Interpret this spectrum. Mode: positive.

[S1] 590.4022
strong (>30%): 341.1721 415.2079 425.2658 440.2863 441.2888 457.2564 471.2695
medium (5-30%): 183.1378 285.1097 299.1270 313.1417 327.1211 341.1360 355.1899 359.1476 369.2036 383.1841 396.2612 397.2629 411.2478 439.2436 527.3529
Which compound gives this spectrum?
Best ion formula, uncertain: C34H56NO7+. Another ion of the same compound would help confirm this. Some main peaks are unassigned, so the spectrum may be mixed. RT = 672 s

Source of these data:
Acquired on: Q Exactive
Sample: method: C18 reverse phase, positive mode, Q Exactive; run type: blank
Title: Soil DOM
